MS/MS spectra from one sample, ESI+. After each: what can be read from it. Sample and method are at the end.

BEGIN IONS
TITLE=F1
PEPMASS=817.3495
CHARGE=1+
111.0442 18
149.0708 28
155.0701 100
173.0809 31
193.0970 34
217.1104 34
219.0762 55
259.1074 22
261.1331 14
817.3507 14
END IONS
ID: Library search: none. No confident formula. tR 314 s.

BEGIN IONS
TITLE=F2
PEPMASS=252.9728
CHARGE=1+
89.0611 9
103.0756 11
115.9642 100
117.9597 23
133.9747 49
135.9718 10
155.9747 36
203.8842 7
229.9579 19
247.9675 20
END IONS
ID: Likely inorganic or metal-containing ion. tR 657 s.

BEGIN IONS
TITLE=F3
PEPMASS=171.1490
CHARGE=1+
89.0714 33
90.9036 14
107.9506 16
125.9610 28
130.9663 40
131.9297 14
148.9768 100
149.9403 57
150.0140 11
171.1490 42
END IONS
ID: Ion formula probably C9H19N2O+. This scan alone may not settle the call. Some main peaks are unassigned, so the spectrum may be mixed. tR 720 s.

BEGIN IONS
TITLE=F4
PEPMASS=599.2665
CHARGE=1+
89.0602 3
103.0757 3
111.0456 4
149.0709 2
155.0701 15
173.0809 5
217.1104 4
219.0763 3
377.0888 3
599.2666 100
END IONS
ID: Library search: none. No confident formula. Fragments with one fitting formula: 111.0456 C6H7O2+, 89.0602 C4H9O2+. tR 336 s.

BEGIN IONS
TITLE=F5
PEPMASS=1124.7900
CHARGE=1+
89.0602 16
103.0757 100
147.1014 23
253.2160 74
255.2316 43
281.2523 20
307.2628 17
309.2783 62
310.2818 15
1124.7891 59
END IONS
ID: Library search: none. No confident formula. Fragments with one fitting formula: 89.0602 C4H9O2+. tR 628 s.

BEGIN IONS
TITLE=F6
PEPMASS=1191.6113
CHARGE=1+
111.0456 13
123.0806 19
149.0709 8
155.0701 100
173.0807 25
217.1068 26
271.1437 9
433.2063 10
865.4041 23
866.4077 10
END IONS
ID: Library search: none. No confident formula. Fragments with one fitting formula: 111.0456 C6H7O2+. tR 334 s.

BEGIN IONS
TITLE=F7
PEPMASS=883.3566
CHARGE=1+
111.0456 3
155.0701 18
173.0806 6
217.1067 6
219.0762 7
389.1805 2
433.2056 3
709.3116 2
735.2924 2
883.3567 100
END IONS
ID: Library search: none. No confident formula. Fragments with one fitting formula: 111.0456 C6H7O2+. tR 315 s.

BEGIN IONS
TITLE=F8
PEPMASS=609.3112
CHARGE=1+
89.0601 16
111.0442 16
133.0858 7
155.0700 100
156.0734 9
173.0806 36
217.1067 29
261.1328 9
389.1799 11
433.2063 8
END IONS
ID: Ion formula probably C28H49O14+. tR 256 s.
Peak assignments: 89.0601: C4H9O2+; 111.0442: C6H7O2+; 173.0806: C8H13O4+; 217.1067: C10H17O5+; 261.1328: C12H21O6+; 389.1799: C18H29O9+; 433.2063: C20H33O10+ loss of C8H16O4

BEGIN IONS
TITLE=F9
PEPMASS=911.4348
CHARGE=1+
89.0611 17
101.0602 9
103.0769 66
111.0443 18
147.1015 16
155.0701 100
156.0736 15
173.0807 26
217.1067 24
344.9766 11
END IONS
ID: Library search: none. No confident formula. Fragments with one fitting formula: 103.0769 C5H11O2+, 89.0611 C4H9O2+. tR 388 s.

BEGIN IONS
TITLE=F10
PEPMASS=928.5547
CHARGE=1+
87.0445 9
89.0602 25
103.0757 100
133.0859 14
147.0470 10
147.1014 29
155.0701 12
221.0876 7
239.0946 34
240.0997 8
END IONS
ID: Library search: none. No confident formula. Fragments with one fitting formula: 89.0602 C4H9O2+, 87.0445 C4H7O2+. tR 442 s.

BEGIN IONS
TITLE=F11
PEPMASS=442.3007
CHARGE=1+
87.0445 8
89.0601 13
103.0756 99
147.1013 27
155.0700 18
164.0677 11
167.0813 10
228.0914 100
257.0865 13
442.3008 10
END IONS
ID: Ion formula probably C20H44NO9+. tR 240 s.
Peak assignments: 87.0445: C4H7O2+; 89.0601: C4H9O2+; 103.0756: C5H11O2+; 147.1013: C7H15O3+; 257.0865: C8H17O9+ loss of C12H27N; 442.3008: C20H44NO9+ precursor
Candidates for C20H40O9 [M+NH4]+, with the chance of each: C=CCOCCOCCOCCOCCOCCOCCOCCOCCOC, p=0.40; other, p=0.60

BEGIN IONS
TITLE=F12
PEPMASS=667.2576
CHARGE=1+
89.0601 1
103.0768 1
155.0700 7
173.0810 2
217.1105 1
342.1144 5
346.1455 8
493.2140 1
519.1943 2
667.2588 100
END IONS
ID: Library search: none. No confident formula. Fragments with one fitting formula: 103.0768 C5H11O2+, 89.0601 C4H9O2+. tR 258 s.

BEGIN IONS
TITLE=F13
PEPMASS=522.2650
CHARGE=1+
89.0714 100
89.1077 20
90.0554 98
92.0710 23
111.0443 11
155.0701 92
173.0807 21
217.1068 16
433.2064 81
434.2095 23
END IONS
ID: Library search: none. No confident formula. Fragments with one fitting formula: 92.0710 C3H10NO2+, 90.0554 C3H8NO2+, 89.1077 C4H13N2+, 89.0714 C3H9N2O+. tR 243 s.

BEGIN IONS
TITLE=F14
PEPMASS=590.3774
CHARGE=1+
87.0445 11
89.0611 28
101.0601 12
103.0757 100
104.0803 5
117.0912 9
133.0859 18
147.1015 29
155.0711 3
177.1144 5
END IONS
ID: Ion formula probably C26H56NO13+. The call may need more than this one scan. tR 235 s.
Peak assignments: 87.0445: C4H7O2+; 89.0611: C4H9O2+; 101.0601: C5H9O2+; 103.0757: C5H11O2+; 117.0912: C6H13O2+; 147.1015: C7H15O3+

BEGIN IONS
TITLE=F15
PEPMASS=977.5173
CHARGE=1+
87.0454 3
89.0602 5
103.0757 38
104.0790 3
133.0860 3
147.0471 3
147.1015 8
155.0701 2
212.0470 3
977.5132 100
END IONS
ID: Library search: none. No confident formula. Fragments with one fitting formula: 89.0602 C4H9O2+, 87.0454 C4H7O2+. tR 479 s.

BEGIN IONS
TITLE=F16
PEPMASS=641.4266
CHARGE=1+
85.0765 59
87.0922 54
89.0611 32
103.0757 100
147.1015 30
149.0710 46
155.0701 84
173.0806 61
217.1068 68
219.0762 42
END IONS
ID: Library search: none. No confident formula. Fragments with one fitting formula: 89.0611 C4H9O2+, 87.0922 C4H11N2+, 85.0765 C4H9N2+. tR 237 s.

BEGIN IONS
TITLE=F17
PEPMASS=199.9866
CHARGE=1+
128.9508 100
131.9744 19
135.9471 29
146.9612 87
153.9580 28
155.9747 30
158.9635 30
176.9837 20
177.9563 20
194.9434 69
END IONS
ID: Likely inorganic or metal-containing ion. tR 716 s.

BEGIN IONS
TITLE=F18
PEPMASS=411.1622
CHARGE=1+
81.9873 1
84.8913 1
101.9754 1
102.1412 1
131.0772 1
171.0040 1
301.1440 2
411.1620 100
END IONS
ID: Ion formula probably C18H28NaO9+. Another ion of the same compound would help confirm this. tR 718 s.

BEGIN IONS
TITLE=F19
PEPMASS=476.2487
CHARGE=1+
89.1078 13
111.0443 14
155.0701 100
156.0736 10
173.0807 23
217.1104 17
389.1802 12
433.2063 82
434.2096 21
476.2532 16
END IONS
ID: Ion formula probably C22H38NO10+. Another ion of the same compound would help confirm this. tR 243 s.
Peak assignments: 111.0443: C6H7O2+; 173.0807: C8H13O4+; 389.1802: C18H29O9+ loss of C4H9NO; 433.2063: C20H33O10+ loss of C2H5N; 476.2532: C22H38NO10+ precursor

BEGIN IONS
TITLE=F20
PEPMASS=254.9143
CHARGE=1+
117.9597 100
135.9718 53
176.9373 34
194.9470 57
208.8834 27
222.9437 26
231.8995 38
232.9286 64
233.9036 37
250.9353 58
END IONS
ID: Likely inorganic or metal-containing ion. tR 661 s.

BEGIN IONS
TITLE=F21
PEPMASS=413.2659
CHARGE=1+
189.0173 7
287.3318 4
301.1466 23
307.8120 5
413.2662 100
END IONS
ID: Ion formula probably C24H38NaO4+. tR 700 s.

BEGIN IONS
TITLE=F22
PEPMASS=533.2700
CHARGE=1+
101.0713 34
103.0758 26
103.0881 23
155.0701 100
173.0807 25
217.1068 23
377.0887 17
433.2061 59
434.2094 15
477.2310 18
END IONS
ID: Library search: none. No confident formula. Fragments with one fitting formula: 103.0881 C4H11N2O+, 101.0713 C4H9N2O+. tR 248 s.

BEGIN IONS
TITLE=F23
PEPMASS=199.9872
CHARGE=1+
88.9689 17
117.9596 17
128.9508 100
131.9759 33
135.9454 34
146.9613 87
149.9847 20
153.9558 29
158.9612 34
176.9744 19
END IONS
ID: Likely inorganic or metal-containing ion. tR 665 s.

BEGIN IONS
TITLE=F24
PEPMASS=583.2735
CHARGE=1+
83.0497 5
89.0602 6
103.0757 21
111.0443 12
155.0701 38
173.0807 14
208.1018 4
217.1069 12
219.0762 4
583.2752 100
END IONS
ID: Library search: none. No confident formula. Fragments with one fitting formula: 89.0602 C4H9O2+. tR 364 s.

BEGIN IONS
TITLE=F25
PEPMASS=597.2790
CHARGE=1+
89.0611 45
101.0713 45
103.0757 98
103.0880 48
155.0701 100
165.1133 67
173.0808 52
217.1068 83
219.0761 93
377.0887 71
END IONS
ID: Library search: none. No confident formula. Fragments with one fitting formula: 103.0880 C4H11N2O+, 101.0713 C4H9N2O+, 89.0611 C4H9O2+. tR 241 s.

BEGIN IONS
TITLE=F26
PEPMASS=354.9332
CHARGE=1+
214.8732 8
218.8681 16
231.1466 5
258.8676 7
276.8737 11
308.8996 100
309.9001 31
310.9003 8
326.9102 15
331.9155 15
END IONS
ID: Likely inorganic or metal-containing ion. tR 653 s.

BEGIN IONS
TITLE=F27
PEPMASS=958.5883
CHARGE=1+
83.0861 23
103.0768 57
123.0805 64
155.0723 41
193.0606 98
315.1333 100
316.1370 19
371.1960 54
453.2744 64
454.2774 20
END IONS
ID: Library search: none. No confident formula. Fragments with one fitting formula: 103.0768 C5H11O2+, 83.0861 C6H11+. tR 385 s.

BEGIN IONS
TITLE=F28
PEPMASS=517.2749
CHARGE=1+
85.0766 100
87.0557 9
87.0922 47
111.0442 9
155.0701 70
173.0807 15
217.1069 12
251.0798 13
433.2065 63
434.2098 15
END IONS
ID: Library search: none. No confident formula. Fragments with one fitting formula: 87.0922 C4H11N2+, 87.0557 C3H7N2O+, 85.0766 C4H9N2+. tR 243 s.

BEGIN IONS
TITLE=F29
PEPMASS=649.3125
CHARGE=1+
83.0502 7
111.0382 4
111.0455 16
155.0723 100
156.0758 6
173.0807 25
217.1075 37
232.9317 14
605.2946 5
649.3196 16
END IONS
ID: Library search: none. No confident formula. Fragments with one fitting formula: 111.0455 C6H7O2+, 83.0502 C5H7O+. tR 667 s.

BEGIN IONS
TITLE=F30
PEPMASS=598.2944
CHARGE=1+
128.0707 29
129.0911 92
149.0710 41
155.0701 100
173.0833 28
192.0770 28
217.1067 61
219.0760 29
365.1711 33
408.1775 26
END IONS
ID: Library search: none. No confident formula. tR 293 s.

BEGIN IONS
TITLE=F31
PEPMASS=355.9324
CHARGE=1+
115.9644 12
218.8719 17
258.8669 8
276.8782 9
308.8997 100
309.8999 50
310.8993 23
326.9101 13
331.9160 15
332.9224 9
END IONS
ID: Likely inorganic or metal-containing ion. tR 659 s.

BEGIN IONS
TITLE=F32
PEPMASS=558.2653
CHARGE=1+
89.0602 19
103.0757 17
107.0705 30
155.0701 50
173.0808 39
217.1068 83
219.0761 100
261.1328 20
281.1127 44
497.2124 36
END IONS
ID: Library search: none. No confident formula. Fragments with one fitting formula: 107.0705 C4H11O3+, 89.0602 C4H9O2+. tR 239 s.

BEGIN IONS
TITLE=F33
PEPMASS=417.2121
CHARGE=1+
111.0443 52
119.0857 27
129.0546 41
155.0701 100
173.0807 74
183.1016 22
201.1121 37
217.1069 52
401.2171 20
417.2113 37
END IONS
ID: Ion formula probably C20H33O9+. May be an in-source fragment. tR 318 s.
Peak assignments: 111.0443: C6H7O2+; 119.0857: C9H11+; 129.0546: C6H9O3+; 173.0807: C8H13O4+; 183.1016: C10H15O3+; 201.1121: C10H17O4+; 217.1069: C10H17O5+; 417.2113: C20H33O9+ precursor

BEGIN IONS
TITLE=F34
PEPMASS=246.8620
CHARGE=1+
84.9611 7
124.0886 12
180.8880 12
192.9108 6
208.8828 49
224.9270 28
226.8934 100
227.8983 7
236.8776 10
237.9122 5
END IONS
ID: Likely inorganic or metal-containing ion. tR 679 s.

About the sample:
Sample origin: Homo sapiens
Acquired on: Q Exactive
Study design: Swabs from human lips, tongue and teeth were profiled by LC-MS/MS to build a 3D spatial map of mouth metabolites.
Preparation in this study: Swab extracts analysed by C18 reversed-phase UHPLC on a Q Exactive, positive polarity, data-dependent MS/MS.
Material: mouth swab
Method: C18 RP-UHPLC, Q Exactive, positive mode
Study: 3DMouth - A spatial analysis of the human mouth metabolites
